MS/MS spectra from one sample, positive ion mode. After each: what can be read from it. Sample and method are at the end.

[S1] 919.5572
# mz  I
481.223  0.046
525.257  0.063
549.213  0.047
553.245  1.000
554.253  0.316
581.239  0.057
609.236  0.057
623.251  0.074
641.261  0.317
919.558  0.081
C55H75N4O8+; most likely C55H74N4O8 as [M+H]+. No structure assigned. Class: Tetrapyrroles and derivatives. This scan alone may not settle the call. Confidence 0.85. Retention time: 11.1 min.
Fragment ions: 549.213 = C32H29N4O5+; 553.245 = C32H33N4O5+; 581.239 = C33H33N4O6+; 623.251 = C35H35N4O7+; 641.261 = C35H37N4O8+; 919.558 = C55H75N4O8+ (precursor)

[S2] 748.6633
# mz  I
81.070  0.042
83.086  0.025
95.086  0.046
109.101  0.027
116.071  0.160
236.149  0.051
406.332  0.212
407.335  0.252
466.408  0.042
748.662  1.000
By mass alone: 116.071 C5H10NO2+, 109.101 C8H13+, 95.086 C7H11+, 83.086 C6H11+, 81.070 C6H9+. Retention time: 11.2 min.

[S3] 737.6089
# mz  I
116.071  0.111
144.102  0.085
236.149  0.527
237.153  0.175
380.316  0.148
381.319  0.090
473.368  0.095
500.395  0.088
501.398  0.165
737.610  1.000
By mass alone: 144.102 C7H14NO2+, 116.071 C5H10NO2+. Retention time: 11.2 min.

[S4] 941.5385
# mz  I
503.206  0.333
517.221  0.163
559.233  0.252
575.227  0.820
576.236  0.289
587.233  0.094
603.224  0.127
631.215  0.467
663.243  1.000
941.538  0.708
Best ion formula, uncertain: C55H74N4NaO8+. Another ion of the same compound would help confirm this. Confidence 0.72. Retention time: 11.2 min.
Fragment ions: 631.215 = C34H32N4NaO7+; 663.243 = C35H36N4NaO8+; 941.538 = C55H74N4NaO8+ (precursor)

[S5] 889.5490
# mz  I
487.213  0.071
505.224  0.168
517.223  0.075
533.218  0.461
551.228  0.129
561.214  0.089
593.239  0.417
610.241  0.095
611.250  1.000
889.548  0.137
C54H73N4O7+; most likely C54H72N4O7 as [M+H]+. No structure assigned. Class: Tetrapyrroles and derivatives. Confidence 0.82. Retention time: 11.3 min.
Fragment ions: 533.218 = C32H29N4O4+; 551.228 = C32H31N4O5+; 561.214 = C33H29N4O5+; 593.239 = C34H33N4O6+; 611.250 = C34H35N4O7+; 889.548 = C54H73N4O7+ (precursor)

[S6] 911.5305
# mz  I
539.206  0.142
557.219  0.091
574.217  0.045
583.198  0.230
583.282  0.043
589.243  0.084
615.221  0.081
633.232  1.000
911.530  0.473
C54H72N4NaO7+; most likely C54H72N4O7 as [M+Na]+. No structure assigned. Confidence 0.74. Retention time: 11.3 min.
Fragment ions: 557.219 = C34H29N4O4+; 615.221 = C34H32N4NaO6+; 633.232 = C34H34N4NaO7+; 911.530 = C54H72N4NaO7+ (precursor)

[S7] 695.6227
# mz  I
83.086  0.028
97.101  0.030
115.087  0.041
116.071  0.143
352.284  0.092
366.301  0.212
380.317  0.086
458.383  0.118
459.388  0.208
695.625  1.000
By mass alone: 116.071 C5H10NO2+, 115.087 C5H11N2O+, 97.101 C7H13+, 83.086 C6H11+. Retention time: 11.4 min.

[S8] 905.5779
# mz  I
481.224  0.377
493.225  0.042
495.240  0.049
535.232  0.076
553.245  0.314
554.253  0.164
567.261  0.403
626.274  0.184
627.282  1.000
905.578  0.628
C55H77N4O7+; most likely C55H76N4O7 as [M+H]+. No structure assigned. Class: Tetrapyrroles and derivatives. Confidence 0.86. Retention time: 11.5 min.
Fragment ions: 495.240 = C30H31N4O3+; 553.245 = C32H33N4O5+; 567.261 = C33H35N4O5+; 626.274 = C35H38N4O7+•; 627.282 = C35H39N4O7+; 905.578 = C55H77N4O7+ (precursor)
Chance of each structure for C55H76N4O7 [M+H]+: CCC1C2=NC(=CC3=NC(=C(C)C3=C(C)O)C=C3NC(=C4C5=NC(=C2)C(C)=C5C(=O)C4(O)C(=O)OC)C(CCC(=O)OCC=C(C)CCCC(C)CCCC(C)CCCC(C)C)C3C)C1C (in silico) (0.11); not listed (0.89)

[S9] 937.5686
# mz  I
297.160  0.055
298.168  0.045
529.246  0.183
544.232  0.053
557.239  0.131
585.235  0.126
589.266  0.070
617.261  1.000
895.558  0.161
Best ion formula, uncertain: C55H77N4O9+. Another ion of the same compound would help confirm this. Confidence 0.81. Retention time: 11.6 min.
Fragment ions: 297.160 = C18H21N2O2+; 557.239 = C31H33N4O6+; 585.235 = C32H33N4O7+; 589.266 = C32H37N4O7+; 617.261 = C33H37N4O8+; 895.558 = C53H75N4O8+

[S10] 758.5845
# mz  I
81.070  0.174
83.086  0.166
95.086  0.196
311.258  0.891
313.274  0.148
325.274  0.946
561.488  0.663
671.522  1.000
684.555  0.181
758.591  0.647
By mass alone: 95.086 C7H11+, 83.086 C6H11+, 81.070 C6H9+. Ranked ion formulas (unconfirmed): C46H81NO5P+ (score 0.22, explains 100%). Retention time: 11.6 min.

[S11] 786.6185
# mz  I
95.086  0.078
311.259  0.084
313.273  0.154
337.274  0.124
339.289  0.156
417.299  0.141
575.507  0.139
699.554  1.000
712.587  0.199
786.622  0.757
By mass alone: 95.086 C7H11+. Retention time: 11.7 min.

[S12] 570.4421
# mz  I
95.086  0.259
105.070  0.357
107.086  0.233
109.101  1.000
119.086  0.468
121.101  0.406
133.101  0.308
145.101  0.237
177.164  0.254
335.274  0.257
By mass alone: 145.101 C11H13+, 133.101 C10H13+, 121.101 C9H13+, 119.086 C9H11+, 109.101 C8H13+, 107.086 C8H11+, 105.070 C8H9+, 95.086 C7H11+. Ranked ion formulas (unconfirmed): C38H56N3O+ (score 0.47, explains 100%). Retention time: 11.8 min.

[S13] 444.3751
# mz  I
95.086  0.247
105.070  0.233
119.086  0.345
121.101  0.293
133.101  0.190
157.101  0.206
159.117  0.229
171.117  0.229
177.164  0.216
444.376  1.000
By mass alone: 171.117 C13H15+, 159.117 C12H15+, 157.101 C12H13+, 133.101 C10H13+, 121.101 C9H13+, 119.086 C9H11+, 105.070 C8H9+, 95.086 C7H11+. Retention time: 11.9 min.

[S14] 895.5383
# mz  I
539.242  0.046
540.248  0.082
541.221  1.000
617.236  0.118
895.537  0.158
Best ion formula, uncertain: C54H72N4NaO6+. Class: Tetrapyrroles and derivatives. Confidence 0.64. Retention time: 12.1 min.
Fragment ions: 541.221 = C32H30N4NaO3+; 617.236 = C34H34N4NaO6+; 895.537 = C54H72N4NaO6+ (precursor)
Chance of each structure for C54H72N4O6 [M+Na]+: CCC1=C(C)c2cc3[nH]c(cc4nc(c5c6[nH]c(cc1n2)c(C)c6C(=O)C5C(=O)OC)C(CCC(=O)OCC=C(C)CCCC(C)CCCC(C)CCCC(C)C)C4C)c(C)c3C=O (0.30); not listed (0.70)

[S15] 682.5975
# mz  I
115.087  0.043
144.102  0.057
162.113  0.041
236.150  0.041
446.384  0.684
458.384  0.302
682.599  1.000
Ranked ion formulas (unconfirmed): C41H80NO6+ (score 0.67, explains 77%). Assuming C41H80NO6+: main product ions: 458.384 C26H52NO5+, 446.384 C25H52NO5+, 236.150 C10H22NO5+, 162.113 C7H16NO3+. Retention time: 12.1 min.

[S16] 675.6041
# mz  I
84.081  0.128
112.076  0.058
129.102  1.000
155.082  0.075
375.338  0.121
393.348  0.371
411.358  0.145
Best ion formula, uncertain: C42H79N2O4+. Another ion of the same compound would help confirm this. Confidence 0.90. Retention time: 12.1 min.
Fragment ions: 84.081 = C5H10N+; 112.076 = C6H10NO+; 129.102 = C6H13N2O+; 155.082 = C7H11N2O2+; 375.338 = C24H43N2O+; 393.348 = C24H45N2O2+; 411.358 = C24H47N2O3+

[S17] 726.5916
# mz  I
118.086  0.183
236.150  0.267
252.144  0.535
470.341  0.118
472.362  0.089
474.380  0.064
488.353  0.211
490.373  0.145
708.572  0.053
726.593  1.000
By mass alone: 118.086 C5H12NO2+. Retention time: 12.2 min.

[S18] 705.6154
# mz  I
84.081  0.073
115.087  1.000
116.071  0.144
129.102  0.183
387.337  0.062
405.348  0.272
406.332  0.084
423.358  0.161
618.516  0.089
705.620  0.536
Ranked ion formulas (unconfirmed): C43H81N2O5+ (score 0.60, explains 85%). Assuming C43H81N2O5+: fragment formulas: 423.358 C25H47N2O3+, 406.332 C25H44NO3+, 405.348 C25H45N2O2+, 387.337 C25H43N2O+, 129.102 C6H13N2O+, 116.071 C5H10NO2+, 115.087 C5H11N2O+, 84.081 C5H10N+. Retention time: 12.2 min.

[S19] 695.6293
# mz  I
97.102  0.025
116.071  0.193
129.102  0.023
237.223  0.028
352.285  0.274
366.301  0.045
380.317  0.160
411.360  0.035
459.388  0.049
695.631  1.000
By mass alone: 129.102 C6H13N2O+, 116.071 C5H10NO2+, 97.102 C7H13+. Ranked ion formulas (unconfirmed): C42H83N2O5+ (score 0.21, explains 75%). Retention time: 12.2 min.

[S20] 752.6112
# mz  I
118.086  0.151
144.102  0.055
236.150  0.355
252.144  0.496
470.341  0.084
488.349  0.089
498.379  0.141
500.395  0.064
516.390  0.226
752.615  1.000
By mass alone: 144.102 C7H14NO2+, 118.086 C5H12NO2+. Retention time: 12.3 min.

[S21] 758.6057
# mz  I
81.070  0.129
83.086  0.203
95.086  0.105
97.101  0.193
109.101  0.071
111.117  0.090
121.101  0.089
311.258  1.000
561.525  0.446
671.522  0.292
Best ion formula, uncertain: C43H85NO7P+. Confidence 0.85. Retention time: 12.4 min.
Fragment ions: 81.070 = C6H9+; 83.086 = C6H11+; 95.086 = C7H11+; 97.101 = C7H13+; 109.101 = C8H13+; 111.117 = C8H15+; 121.101 = C9H13+; 311.258 = C19H35O3+; 561.525 = C37H69O3+

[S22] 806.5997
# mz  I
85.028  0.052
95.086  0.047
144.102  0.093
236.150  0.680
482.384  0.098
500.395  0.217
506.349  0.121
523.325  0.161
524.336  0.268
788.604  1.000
By mass alone: 144.102 C7H14NO2+, 85.028 C4H5O2+. Retention time: 12.5 min.

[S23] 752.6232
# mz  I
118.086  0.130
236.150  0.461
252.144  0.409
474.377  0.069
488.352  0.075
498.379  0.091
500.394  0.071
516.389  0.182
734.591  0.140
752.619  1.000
By mass alone: 118.086 C5H12NO2+. Retention time: 12.5 min.

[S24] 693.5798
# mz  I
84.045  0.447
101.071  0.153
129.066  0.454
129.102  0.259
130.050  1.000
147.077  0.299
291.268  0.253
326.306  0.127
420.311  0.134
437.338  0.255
By mass alone: 147.077 C5H11N2O3+, 130.050 C5H8NO3+, 129.102 C6H13N2O+, 129.066 C5H9N2O2+, 101.071 C4H9N2O+, 84.045 C4H6NO+. Retention time: 12.6 min.

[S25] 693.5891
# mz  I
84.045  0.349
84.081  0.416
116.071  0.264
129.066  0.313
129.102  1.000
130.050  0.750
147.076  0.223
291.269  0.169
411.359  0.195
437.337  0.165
By mass alone: 147.076 C5H11N2O3+, 130.050 C5H8NO3+, 129.102 C6H13N2O+, 129.066 C5H9N2O2+, 116.071 C5H10NO2+, 84.081 C5H10N+, 84.045 C4H6NO+. Retention time: 12.6 min.

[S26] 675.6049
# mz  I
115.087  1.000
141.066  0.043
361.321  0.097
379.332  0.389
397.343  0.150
Best ion formula, uncertain: C42H79N2O4+. Another ion of the same compound would help confirm this. Confidence 0.67. Retention time: 12.9 min.
Fragment ions: 115.087 = C5H11N2O+; 141.066 = C6H9N2O2+; 361.321 = C23H41N2O+; 379.332 = C23H43N2O2+; 397.343 = C23H45N2O3+

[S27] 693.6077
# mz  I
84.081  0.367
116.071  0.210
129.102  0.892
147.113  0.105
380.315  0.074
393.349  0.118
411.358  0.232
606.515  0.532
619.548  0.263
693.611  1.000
By mass alone: 147.113 C6H15N2O2+, 129.102 C6H13N2O+, 116.071 C5H10NO2+, 84.081 C5H10N+. Retention time: 13.0 min.

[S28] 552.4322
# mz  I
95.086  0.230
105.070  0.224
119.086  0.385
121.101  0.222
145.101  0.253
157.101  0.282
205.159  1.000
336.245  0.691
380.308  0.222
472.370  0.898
By mass alone: 157.101 C12H13+, 145.101 C11H13+, 121.101 C9H13+, 119.086 C9H11+, 105.070 C8H9+, 95.086 C7H11+. Retention time: 13.1 min.

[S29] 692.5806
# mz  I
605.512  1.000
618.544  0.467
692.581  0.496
Best ion formula, uncertain: C40H79NNaO6+. Another ion of the same compound would help confirm this. Confidence 0.87. Retention time: 13.3 min.
Fragment ions: 605.512 = C36H70NaO5+; 618.544 = C37H73NNaO4+; 692.581 = C40H79NNaO6+ (precursor)

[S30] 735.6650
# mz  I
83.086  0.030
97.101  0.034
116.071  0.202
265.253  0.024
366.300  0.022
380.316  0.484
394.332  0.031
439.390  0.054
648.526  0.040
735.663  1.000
By mass alone: 116.071 C5H10NO2+, 97.101 C7H13+, 83.086 C6H11+. Retention time: 13.3 min.

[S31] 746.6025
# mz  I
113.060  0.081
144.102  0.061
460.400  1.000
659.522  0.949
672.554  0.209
By mass alone: 144.102 C7H14NO2+, 113.060 C6H9O2+. Retention time: 13.4 min.

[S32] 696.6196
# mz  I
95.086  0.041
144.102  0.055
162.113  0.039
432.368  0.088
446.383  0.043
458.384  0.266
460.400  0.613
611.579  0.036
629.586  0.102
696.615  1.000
By mass alone: 162.113 C7H16NO3+, 144.102 C7H14NO2+, 95.086 C7H11+. Retention time: 13.6 min.

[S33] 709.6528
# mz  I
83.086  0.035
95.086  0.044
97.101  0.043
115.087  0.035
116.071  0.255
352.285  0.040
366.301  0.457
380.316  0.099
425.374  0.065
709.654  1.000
By mass alone: 116.071 C5H10NO2+, 115.087 C5H11N2O+, 97.101 C7H13+, 95.086 C7H11+, 83.086 C6H11+. Retention time: 13.7 min.

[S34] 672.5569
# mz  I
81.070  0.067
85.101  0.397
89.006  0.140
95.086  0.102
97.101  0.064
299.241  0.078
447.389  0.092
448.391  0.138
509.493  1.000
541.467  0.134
Ranked ion formulas (unconfirmed): C42H74NO5+ (score 0.69, explains 79%). The first would be C42H70O5 as [M+NH4]+. Assuming C42H74NO5+: peaks explained: 509.493 C33H65O3+, 97.101 C7H13+, 95.086 C7H11+, 85.101 C6H13+, 81.070 C6H9+. Retention time: 13.7 min.

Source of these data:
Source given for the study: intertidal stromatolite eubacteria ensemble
Instrument: Q Exactive
Preparation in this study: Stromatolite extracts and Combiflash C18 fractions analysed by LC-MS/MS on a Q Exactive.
This injection: setting: intertidal pool; flag: 7; material: stromatolite
Dataset: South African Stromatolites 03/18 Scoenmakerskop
